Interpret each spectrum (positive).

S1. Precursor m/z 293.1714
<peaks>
- Masse 57.070, Int. 60 C4H9+
- Masse 111.044, Int. 25 C6H7O2+
- Masse 125.059, Int. 10 C7H9O2+
- Masse 137.099, Int. 9
- Masse 153.055, Int. 22 C8H9O3+
- Masse 163.037, Int. 11
- Masse 167.105, Int. 8
- Masse 170.927, Int. 12
- Masse 181.049, Int. 60 C9H9O4+
- Masse 181.123, Int. 9 C11H17O2+
- Masse 191.108, Int. 20
- Masse 195.104, Int. 13
- Masse 209.119, Int. 57
- Masse 210.121, Int. 28
- Masse 219.101, Int. 21 C13H15O3+
- Masse 237.112, Int. 57 C13H17O4+
- Masse 251.130, Int. 10
- Masse 293.175, Int. 100 precursor
</peaks>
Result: Ion formula probably C17H25O4+. This scan alone may not settle the call. Eluted at 9.1 min.

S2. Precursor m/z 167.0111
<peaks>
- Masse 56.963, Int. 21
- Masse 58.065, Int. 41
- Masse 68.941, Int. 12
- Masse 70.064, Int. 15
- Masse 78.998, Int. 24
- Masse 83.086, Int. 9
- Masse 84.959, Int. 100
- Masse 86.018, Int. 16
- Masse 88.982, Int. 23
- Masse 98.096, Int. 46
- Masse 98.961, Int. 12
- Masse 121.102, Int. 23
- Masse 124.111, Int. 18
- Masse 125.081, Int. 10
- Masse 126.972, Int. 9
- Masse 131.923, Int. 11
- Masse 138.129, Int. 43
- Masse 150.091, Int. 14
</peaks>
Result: Reads as inorganic or metal-containing ion. This scan alone may not settle the call. Eluted at 8.9 min.

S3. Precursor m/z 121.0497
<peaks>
- Masse 52.017, Int. 4
- Masse 53.038, Int. 4
- Masse 55.054, Int. 3
- Masse 56.964, Int. 8
- Masse 60.987, Int. 2
- Masse 61.008, Int. 4
- Masse 67.029, Int. 14 C3H3N2+
- Masse 68.032, Int. 2
- Masse 79.053, Int. 2
- Masse 80.049, Int. 1
- Masse 85.963, Int. 1
- Masse 91.055, Int. 2
- Masse 93.058, Int. 1
- Masse 94.040, Int. 34 C4H4N3+
- Masse 95.043, Int. 4
- Masse 105.070, Int. 5
- Masse 107.072, Int. 4
- Masse 121.051, Int. 100 precursor
</peaks>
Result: C5H5N4+; most likely C5H4N4 as [M+H]+. No structure assigned. The call may need more than this one scan. Eluted at 8.6 min.
Structure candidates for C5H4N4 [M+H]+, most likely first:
- 0.51 Purine, c1ncc2nc[nH]c2n1
- 0.49 none of these

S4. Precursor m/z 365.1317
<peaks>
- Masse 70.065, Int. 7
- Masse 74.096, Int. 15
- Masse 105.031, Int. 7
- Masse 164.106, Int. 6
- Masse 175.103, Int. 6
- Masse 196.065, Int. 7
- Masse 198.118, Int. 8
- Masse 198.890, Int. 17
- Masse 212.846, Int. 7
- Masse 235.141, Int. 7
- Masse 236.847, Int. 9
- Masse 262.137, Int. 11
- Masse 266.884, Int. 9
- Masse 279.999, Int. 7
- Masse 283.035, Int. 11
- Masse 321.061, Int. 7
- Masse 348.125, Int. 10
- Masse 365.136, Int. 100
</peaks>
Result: By mass alone: 74.096 C4H12N+, 70.065 C4H8N+. Eluted at 8.9 min.

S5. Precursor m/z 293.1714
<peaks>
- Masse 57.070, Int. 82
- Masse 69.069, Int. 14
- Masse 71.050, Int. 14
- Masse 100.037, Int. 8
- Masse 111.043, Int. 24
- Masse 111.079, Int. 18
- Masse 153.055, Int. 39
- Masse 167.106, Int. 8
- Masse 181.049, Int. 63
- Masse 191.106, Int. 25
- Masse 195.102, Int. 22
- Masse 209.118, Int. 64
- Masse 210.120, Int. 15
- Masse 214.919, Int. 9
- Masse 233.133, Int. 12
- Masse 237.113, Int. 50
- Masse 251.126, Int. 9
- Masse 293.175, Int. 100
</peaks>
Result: By mass alone: 71.050 C4H7O+, 69.069 C5H9+, 57.070 C4H9+. Tentative formulas, best first: C12H26ClN4O2+ (78% of fragment height). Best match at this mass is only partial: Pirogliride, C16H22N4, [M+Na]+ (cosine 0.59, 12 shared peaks). Eluted at 8.6 min.

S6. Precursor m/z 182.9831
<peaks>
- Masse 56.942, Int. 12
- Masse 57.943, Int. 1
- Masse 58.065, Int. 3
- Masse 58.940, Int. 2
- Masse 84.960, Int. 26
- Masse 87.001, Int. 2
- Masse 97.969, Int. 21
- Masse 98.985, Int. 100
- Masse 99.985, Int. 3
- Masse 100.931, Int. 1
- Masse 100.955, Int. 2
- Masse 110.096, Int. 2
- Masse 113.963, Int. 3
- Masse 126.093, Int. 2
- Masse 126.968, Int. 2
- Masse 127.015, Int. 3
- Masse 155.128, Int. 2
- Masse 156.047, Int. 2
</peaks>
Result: Reads as inorganic or metal-containing ion. Eluted at 8.6 min.

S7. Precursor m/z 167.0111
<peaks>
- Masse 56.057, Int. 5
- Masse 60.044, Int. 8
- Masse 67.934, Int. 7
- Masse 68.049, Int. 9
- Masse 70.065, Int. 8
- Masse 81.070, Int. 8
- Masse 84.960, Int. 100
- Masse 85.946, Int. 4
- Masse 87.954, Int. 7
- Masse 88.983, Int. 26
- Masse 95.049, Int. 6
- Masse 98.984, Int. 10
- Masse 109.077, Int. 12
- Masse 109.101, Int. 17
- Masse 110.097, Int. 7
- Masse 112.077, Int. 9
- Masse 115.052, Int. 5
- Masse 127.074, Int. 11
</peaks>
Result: Reads as inorganic or metal-containing ion. This scan alone may not settle the call. Eluted at 8.6 min.

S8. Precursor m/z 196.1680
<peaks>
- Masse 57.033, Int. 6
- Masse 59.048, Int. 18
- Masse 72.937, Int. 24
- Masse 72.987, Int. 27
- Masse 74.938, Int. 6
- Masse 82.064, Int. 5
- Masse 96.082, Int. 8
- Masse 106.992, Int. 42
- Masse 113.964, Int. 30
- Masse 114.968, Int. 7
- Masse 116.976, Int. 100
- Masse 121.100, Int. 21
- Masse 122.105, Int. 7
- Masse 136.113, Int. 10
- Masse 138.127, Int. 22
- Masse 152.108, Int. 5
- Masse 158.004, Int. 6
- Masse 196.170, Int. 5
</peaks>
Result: Ion formula probably C12H22NO+. The call may need more than this one scan. Much of the strong signal is not assigned to this ion. Eluted at 9.1 min.

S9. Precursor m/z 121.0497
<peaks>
- Masse 52.019, Int. 5 C3H2N+
- Masse 54.033, Int. 1
- Masse 56.964, Int. 16
- Masse 67.029, Int. 17 C3H3N2+
- Masse 69.047, Int. 1
- Masse 70.011, Int. 3
- Masse 75.995, Int. 1
- Masse 77.016, Int. 1
- Masse 79.016, Int. 1
- Masse 79.032, Int. 1
- Masse 79.054, Int. 5
- Masse 79.063, Int. 1
- Masse 93.058, Int. 2
- Masse 94.018, Int. 2
- Masse 94.040, Int. 53 C4H4N3+
- Masse 107.073, Int. 7
- Masse 108.081, Int. 5
- Masse 121.051, Int. 100 precursor
</peaks>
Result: [M+H]+ of C5H4N4; best candidate, uncertain: Purine, c1ncc2nc[nH]c2n1. Eluted at 8.7 min.
Structure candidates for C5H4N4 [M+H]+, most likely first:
- 0.69 Purine, c1ncc2nc[nH]c2n1
- 0.03 2,4,7,8-tetrazabicyclo[4.2.1]nona-1(8),2,4,6(9)-tetraene, C1=NC=Nc2cc1[nH]n2
- 0.28 none of these

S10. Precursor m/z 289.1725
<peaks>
- Masse 55.054, Int. 10 C4H7+
- Masse 57.070, Int. 13 C4H9+
- Masse 81.070, Int. 9 C6H9+
- Masse 113.096, Int. 100 C7H13O+
- Masse 135.043, Int. 8
- Masse 153.056, Int. 11
- Masse 159.076, Int. 10 C6H11N2O3+
- Masse 177.089, Int. 13
- Masse 181.049, Int. 15
- Masse 188.907, Int. 6
- Masse 191.108, Int. 6 C12H15O2+
- Masse 209.117, Int. 23 C12H17O3+
- Masse 237.113, Int. 12
- Masse 239.139, Int. 22 C12H19N2O3+
- Masse 265.176, Int. 5
- Masse 271.165, Int. 13 C13H23N2O4+
- Masse 272.165, Int. 6
- Masse 289.176, Int. 56 precursor
</peaks>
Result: Ion formula probably C13H25N2O5+. Eluted at 8.8 min.

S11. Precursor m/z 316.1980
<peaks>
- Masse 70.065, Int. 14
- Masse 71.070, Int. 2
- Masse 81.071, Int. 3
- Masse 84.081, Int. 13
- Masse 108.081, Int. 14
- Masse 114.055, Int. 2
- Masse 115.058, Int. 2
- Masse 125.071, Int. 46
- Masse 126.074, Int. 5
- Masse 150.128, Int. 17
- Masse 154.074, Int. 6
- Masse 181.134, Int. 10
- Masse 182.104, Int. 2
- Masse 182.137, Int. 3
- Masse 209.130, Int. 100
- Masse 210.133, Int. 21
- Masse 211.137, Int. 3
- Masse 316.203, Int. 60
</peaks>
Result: By mass alone: 150.128 C10H16N+, 108.081 C7H10N+, 84.081 C5H10N+, 70.065 C4H8N+. Eluted at 9.0 min.

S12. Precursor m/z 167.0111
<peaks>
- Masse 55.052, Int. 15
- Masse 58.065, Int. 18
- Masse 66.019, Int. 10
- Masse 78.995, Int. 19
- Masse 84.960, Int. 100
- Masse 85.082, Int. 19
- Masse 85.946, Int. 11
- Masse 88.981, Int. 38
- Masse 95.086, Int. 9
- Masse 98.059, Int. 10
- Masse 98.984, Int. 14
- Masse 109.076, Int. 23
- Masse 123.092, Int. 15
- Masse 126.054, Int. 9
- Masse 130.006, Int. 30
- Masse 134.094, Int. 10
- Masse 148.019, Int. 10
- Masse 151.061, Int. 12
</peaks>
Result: Reads as inorganic or metal-containing ion. This scan alone may not settle the call. Eluted at 8.5 min.

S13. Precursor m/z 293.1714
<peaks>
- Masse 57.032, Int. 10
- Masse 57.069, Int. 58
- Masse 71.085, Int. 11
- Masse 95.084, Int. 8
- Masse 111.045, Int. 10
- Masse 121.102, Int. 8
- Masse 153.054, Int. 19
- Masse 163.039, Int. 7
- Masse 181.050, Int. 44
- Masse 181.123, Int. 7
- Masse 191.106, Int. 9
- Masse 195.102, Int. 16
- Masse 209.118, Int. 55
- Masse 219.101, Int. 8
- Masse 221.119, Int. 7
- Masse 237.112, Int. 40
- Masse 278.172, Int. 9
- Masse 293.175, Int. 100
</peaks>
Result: Losses from the precursor: C4H8 to 237.112. By mass alone: 121.102 C9H13+, 71.085 C5H11+, 57.069 C4H9+. Tentative formulas, best first: C17H25O4+ (65% of fragment height). Eluted at 8.7 min.

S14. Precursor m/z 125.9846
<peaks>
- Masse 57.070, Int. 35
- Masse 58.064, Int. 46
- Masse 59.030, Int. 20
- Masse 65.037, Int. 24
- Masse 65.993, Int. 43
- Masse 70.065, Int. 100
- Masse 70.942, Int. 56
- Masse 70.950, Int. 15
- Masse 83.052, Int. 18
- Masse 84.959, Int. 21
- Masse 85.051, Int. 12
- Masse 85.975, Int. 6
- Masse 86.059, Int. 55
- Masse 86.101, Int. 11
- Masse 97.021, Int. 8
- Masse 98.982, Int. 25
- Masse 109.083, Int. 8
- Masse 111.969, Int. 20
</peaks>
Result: No annotation. Eluted at 8.6 min.

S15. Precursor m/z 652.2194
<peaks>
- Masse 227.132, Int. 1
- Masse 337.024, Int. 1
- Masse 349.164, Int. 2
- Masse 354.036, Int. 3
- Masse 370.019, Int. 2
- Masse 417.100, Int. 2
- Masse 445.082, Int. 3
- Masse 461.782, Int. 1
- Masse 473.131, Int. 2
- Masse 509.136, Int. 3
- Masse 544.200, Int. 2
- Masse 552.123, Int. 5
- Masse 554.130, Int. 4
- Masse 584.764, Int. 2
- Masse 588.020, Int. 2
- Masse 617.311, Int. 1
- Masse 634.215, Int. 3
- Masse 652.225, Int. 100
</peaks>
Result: Losses from the precursor: H2O to 634.215. Eluted at 8.9 min.

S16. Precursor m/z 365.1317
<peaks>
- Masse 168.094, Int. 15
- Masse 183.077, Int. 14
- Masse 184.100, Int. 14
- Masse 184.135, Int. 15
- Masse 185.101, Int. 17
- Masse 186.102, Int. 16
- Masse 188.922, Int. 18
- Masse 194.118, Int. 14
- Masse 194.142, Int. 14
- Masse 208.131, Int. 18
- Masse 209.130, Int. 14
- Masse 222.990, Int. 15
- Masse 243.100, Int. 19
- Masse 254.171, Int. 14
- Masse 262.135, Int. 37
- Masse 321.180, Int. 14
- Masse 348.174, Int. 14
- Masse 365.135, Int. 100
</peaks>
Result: Ion formula probably C20H22NaO5+. This scan alone may not settle the call. Eluted at 8.8 min.

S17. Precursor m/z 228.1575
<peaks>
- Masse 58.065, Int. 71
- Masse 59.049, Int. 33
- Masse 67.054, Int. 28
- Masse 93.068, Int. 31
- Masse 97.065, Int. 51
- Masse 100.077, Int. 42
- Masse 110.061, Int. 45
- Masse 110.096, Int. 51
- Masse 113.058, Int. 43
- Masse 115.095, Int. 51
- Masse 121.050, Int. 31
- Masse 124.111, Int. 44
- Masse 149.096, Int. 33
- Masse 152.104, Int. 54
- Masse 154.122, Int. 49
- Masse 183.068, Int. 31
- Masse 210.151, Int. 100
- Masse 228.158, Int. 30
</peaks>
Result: C12H22NO3+; most likely C12H21NO3 as [M+H]+. No structure assigned. Eluted at 8.6 min.

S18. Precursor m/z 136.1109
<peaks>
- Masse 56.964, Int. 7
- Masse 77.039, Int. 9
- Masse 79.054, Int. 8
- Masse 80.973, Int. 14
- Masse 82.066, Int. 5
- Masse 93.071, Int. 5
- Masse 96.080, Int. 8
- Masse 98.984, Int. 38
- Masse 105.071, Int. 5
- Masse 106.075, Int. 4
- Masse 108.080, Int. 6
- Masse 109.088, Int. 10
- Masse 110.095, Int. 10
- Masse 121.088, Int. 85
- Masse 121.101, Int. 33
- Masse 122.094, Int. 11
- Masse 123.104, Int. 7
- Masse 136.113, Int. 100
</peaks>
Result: Ion formula C9H14N+; adduct and structure open. Eluted at 8.7 min.

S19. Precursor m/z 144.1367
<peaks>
- Masse 55.054, Int. 81 C4H7+
- Masse 56.057, Int. 5
- Masse 60.987, Int. 2
- Masse 62.060, Int. 100 C2H8NO+
- Masse 62.929, Int. 3
- Masse 63.062, Int. 4
- Masse 83.062, Int. 1
- Masse 83.085, Int. 50 C6H11+
- Masse 84.088, Int. 5
- Masse 84.958, Int. 2
- Masse 85.086, Int. 2
- Masse 88.982, Int. 2
- Masse 98.097, Int. 1
- Masse 127.136, Int. 4
- Masse 144.139, Int. 11 precursor
</peaks>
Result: C8H18NO+; most likely C8H17NO as [M+H]+. No structure assigned. Eluted at 9.1 min.
Structure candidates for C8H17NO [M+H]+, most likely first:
- 0.49 2-(cyclohexylamino)ethanol, OCCNC1CCCCC1
- 0.51 none of these

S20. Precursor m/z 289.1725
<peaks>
- Masse 57.070, Int. 20 C4H9+
- Masse 83.085, Int. 9 C6H11+
- Masse 107.085, Int. 8 C8H11+
- Masse 111.043, Int. 7 C6H7O2+
- Masse 113.096, Int. 100 C7H13O+
- Masse 114.100, Int. 11
- Masse 153.054, Int. 12 C8H9O3+
- Masse 159.075, Int. 7
- Masse 177.089, Int. 10
- Masse 181.051, Int. 13
- Masse 181.156, Int. 7
- Masse 199.108, Int. 8 C9H15N2O3+
- Masse 209.117, Int. 21 C12H17O3+
- Masse 237.114, Int. 12
- Masse 239.140, Int. 28 C12H19N2O3+
- Masse 251.240, Int. 6
- Masse 271.169, Int. 11
- Masse 289.176, Int. 32 precursor
</peaks>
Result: Ion formula probably C13H25N2O5+. Eluted at 8.8 min.

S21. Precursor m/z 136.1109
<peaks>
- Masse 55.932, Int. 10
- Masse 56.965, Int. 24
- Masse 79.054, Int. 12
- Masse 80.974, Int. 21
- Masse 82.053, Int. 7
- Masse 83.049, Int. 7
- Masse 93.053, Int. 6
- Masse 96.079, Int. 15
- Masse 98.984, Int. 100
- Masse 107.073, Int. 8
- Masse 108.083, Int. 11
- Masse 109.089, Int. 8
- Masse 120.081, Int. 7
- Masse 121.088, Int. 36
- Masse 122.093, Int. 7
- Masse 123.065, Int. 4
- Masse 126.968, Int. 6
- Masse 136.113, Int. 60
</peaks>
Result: Ion formula probably C9H14N+. The call may need more than this one scan. Much of the strong signal is not assigned to this ion. Eluted at 8.8 min.

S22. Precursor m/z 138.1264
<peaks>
- Masse 55.054, Int. 29 C4H7+
- Masse 58.065, Int. 18 C3H8N+
- Masse 79.054, Int. 28 C6H7+
- Masse 80.974, Int. 13
- Masse 81.070, Int. 9 C6H9+
- Masse 82.064, Int. 21 C5H8N+
- Masse 83.049, Int. 9
- Masse 84.045, Int. 35
- Masse 93.070, Int. 29 C7H9+
- Masse 94.072, Int. 8
- Masse 96.080, Int. 18 C6H10N+
- Masse 98.096, Int. 23 C6H12N+
- Masse 98.984, Int. 36
- Masse 105.070, Int. 27
- Masse 121.102, Int. 100 C9H13+
- Masse 122.097, Int. 37 C8H12N+
- Masse 123.081, Int. 11
- Masse 138.128, Int. 42 precursor
</peaks>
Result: C9H16N+; most likely C9H15N as [M+H]+. No structure assigned. Eluted at 9.0 min.

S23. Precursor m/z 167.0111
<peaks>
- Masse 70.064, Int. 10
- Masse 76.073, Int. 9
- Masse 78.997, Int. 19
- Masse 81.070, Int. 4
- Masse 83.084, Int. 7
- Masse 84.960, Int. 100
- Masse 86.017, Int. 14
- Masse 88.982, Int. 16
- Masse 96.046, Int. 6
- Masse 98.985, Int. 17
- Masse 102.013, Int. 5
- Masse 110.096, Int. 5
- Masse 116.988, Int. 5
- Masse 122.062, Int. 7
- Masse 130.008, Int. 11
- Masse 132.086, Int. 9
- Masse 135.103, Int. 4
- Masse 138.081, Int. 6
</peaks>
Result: Reads as inorganic or metal-containing ion. This scan alone may not settle the call. Eluted at 8.6 min.

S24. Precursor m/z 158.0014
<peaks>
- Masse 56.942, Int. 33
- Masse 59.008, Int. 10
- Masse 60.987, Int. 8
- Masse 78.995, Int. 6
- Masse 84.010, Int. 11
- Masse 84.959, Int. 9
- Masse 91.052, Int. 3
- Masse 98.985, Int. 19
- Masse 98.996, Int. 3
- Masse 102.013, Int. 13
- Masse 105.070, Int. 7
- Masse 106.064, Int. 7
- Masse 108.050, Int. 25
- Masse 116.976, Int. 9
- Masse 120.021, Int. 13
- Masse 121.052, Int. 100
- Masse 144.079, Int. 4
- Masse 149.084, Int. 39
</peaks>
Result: Unassigned. Eluted at 8.5 min.

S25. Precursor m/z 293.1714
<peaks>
- Masse 55.018, Int. 8 C3H3O+
- Masse 57.070, Int. 51 C4H9+
- Masse 69.070, Int. 7 C5H9+
- Masse 71.085, Int. 7 C5H11+
- Masse 111.045, Int. 11 C6H7O2+
- Masse 111.081, Int. 6 C7H11O+
- Masse 153.056, Int. 21
- Masse 163.112, Int. 7 C11H15O+
- Masse 164.093, Int. 100
- Masse 174.099, Int. 5
- Masse 181.049, Int. 38 C9H9O4+
- Masse 182.055, Int. 10
- Masse 191.108, Int. 18 C12H15O2+
- Masse 209.118, Int. 52 C12H17O3+
- Masse 210.121, Int. 13
- Masse 219.101, Int. 9 C13H15O3+
- Masse 237.112, Int. 26 C13H17O4+
- Masse 278.174, Int. 6
</peaks>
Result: Ion formula probably C17H25O4+. This scan alone may not settle the call. Eluted at 9.0 min.

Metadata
Sample origin: Streptomyces sp.
Preparation in this study: Extracts of broth and mycelium from cultures in medium A and GYM, some with XAD resin; Agilent 6550 Q-TOF LC-MS; data converted to mzXML.
Study design: An endophytic Streptomyces strain from Citrus was cultured in two media and analysed by LC-MS for molecular networking. Culture broth (Meio) and mycelium (Micelio) extracts, some with XAD resin, were compared.
Medium: GYM
Strain: CBMAI 2043
Material: mycelium
Title: Endophytic Streptomyces sp. CBMAI 2043
Tags: Streptomyces, endophytic, Citrus
